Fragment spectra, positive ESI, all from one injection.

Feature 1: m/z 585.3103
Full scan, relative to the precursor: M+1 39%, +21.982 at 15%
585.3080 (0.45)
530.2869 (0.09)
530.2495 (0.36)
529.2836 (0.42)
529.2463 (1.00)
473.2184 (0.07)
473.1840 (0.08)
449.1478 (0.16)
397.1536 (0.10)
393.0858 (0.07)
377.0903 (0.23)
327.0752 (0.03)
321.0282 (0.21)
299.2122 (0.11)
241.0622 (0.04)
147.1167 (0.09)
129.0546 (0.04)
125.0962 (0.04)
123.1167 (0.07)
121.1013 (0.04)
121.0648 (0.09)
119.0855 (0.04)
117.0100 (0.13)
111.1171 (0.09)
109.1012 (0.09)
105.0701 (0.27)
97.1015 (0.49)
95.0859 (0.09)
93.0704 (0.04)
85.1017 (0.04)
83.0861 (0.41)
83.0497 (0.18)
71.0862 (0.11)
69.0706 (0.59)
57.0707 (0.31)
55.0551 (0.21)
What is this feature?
Fragments with one fitting formula: 147.1167 C11H15+, 121.0648 C8H9O+, 111.1171 C8H15+, 109.1012 C8H13+, 105.0701 C8H9+, 97.1015 C7H13+, 95.0859 C7H11+, 83.0861 C6H11+, 83.0497 C5H7O+, 71.0862 C5H11+, 69.0706 C5H9+. RT 13.1 min. Energy setting: 30.

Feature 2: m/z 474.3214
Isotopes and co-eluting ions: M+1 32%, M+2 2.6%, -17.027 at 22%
419.2339 (0.01)
417.2045 (0.02)
383.2204 (0.01)
355.2255 (0.01)
326.3128 (0.17)
325.3094 (0.69)
262.1519 (0.06)
261.1479 (0.32)
245.1528 (0.01)
198.1566 (0.13)
197.1533 (1.00) = C12H21O2+
196.1457 (0.07)
195.1377 (0.02)
179.1426 (0.06) = C12H19O+
169.1586 (0.01)
151.1480 (0.06) = C11H19+
142.0941 (0.02)
141.0908 (0.30) = C8H13O2+
137.1323 (0.03)
137.0958 (0.02)
133.0858 (0.01)
123.1169 (0.04)
123.0805 (0.04) = C8H11O+
111.1170 (0.02)
109.1014 (0.06) = C8H13+
99.0805 (0.02)
97.1015 (0.03)
95.0859 (0.06) = C7H11+
89.0602 (0.02)
85.1016 (0.04) = C6H13+
83.0860 (0.05) = C6H11+
81.0704 (0.03)
71.0862 (0.06) = C5H11+
69.0705 (0.02)
67.0549 (0.01)
57.0707 (0.25) = C4H9+
Which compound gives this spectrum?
Tentative composition C28H44NO5+. Confidence 0.63. RT 13.1 min. Energy setting: 30.

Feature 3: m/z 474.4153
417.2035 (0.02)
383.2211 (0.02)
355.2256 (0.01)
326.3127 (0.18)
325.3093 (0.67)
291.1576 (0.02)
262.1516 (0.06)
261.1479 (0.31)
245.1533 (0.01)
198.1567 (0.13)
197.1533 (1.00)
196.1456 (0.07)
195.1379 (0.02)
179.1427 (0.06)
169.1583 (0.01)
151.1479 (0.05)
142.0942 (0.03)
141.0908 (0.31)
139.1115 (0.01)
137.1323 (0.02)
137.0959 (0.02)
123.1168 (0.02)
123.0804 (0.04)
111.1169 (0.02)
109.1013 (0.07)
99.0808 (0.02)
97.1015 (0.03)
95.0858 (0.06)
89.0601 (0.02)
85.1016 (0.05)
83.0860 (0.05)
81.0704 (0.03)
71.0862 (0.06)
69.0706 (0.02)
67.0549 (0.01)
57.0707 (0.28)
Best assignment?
Fragments with one fitting formula: 151.1479 C11H19+, 109.1013 C8H13+, 95.0858 C7H11+, 85.1016 C6H13+, 71.0862 C5H11+. The spectrum may be mixed. RT 13.1 min. Energy setting: 30.

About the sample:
Organism or sample type: Cricetulus griseus
Acquired on: Thermo Q Exactive Orbitrap
Sample: extract: acidified chloroform/methanol (1:2); material: Golgi membrane from CHO cells; Golgi membrane sample; chromatography: Reversed phase; ACQUITY BEH C8 column (2.1 × 100 mm, 1.7 µm)
Title: Analysis of short chain phosphatidylcholine (PC) on the Golgi membrane
